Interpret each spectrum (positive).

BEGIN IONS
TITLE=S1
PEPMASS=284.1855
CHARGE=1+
81.070 3 C6H9+
83.049 3 C5H7O+
91.054 3 C7H7+
93.070 4 C7H9+
95.049 3 C6H7O+
96.081 4 C6H10N+
98.096 3 C6H12N+
107.086 3 C8H11+
109.065 4 C7H9O+
114.091 13 C6H12NO+
117.070 3 C9H9+
133.101 4
164.107 3 C10H14NO+
165.091 3 C10H13O2+
192.102 3
202.122 3 C13H16NO+ (C2H10O3 lost)
203.107 7 C13H15O2+ (C2H11NO2 lost)
205.122 3 C13H17O2+ (C2H9NO2 lost)
207.101 3 C12H15O3+ (C3H11NO lost)
210.148 6 C12H20NO2+ (C3H6O2 lost)
220.134 3 C13H18NO2+ (C2H8O2 lost)
221.118 3 C13H17O3+ (C2H9NO lost)
224.165 16 C13H22NO2+ (C2H4O2 lost)
231.101 3
231.138 14 C15H19O2+ (2 H2O + NH3 lost)
239.141 8
248.129 8
248.164 3 C15H22NO2+ (2 H2O lost)
249.111 17
249.149 16 C15H21O3+ (H2O + NH3 lost)
266.097 3
266.142 17
266.173 16
266.212 10
267.127 15
284.186 100 C15H26NO4+ (precursor)
END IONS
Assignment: Best ion formula, uncertain: C15H26NO4+. Confidence 0.89. Elutes at 221 s.

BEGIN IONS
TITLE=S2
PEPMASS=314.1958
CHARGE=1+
82.065 9 C5H8N+
88.039 100 C3H6NO2+
89.060 10 C4H9O2+
93.070 10 C7H9+
95.049 10 C6H7O+
103.075 18 C5H11O2+
107.085 9 C8H11+
119.086 8 C9H11+
121.065 8 C8H9O+
124.112 70 C8H14N+
131.085 17 C10H11+
133.086 9
133.101 23
139.112 25 C9H15O+
147.117 18 C11H15+
157.101 8 C12H13+
159.117 10 C12H15+
165.091 9 C10H13O2+
173.132 18 C13H17+
175.112 9
209.154 21 C13H21O2+
215.107 9 C14H15O2+ (C2H13NO3 lost)
217.123 10 C14H17O2+ (C2H11NO3 lost)
226.143 8
233.117 17 C14H17O3+ (C2H11NO2 lost)
243.139 8 C16H19O2+ (H9NO3 lost)
252.159 20 C14H22NO3+ (C2H6O2 lost)
256.190 17 C14H26NO3+ (C2H2O2 lost)
261.112 43
261.147 27
278.175 9 C16H24NO3+ (2 H2O lost)
278.211 22
279.122 58
296.185 54 C16H26NO4+ (H2O lost)
296.222 36
297.131 44
END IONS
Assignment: Best ion formula, uncertain: C16H28NO5+. Another ion of the same compound would help confirm this. Confidence 0.90. Elutes at 221 s.

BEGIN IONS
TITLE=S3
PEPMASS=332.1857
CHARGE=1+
88.039 3 C3H6NO2+
93.070 2 C7H9+
95.049 3 C6H7O+
95.085 1 C7H11+
97.065 1 C6H9O+
109.065 3 C7H9O+
111.080 1 C7H11O+
120.081 1 C8H10N+
146.096 11 C10H12N+
149.096 1 C10H13O+
155.070 7 C8H11O3+
191.106 1 C12H15O2+
197.119 3 C14H15N+•
198.128 1 C14H16N+
209.118 4 C12H17O3+
210.128 3 C15H16N+
212.144 3 C15H18N+
224.145 2
225.152 3 C16H19N+•
233.117 2 C14H17O3+ (C5H9NO lost)
251.127 7 C14H19O4+ (C5H7N lost)
261.148 1 C16H21O3+ (C3H5NO lost)
268.169 1 C18H22NO+ (CH2O2 + H2O lost)
274.180 3 C17H24NO2+ (C2H2O2 lost)
279.123 7
279.158 1
286.145 1
291.134 1
296.186 1
297.132 5
297.165 1
314.110 1
314.144 3
314.194 4
315.137 1
332.186 100 C19H26NO4+ (precursor)
END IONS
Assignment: Best ion formula, uncertain: C19H26NO4+. Confidence 0.82. Elutes at 223 s.

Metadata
Source given for the study: environmental samples
Mass spectrometer: Q Exactive
Sample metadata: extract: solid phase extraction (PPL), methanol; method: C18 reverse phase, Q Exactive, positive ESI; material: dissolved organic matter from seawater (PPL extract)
Dataset: Lab ETNP 2017 and 2018
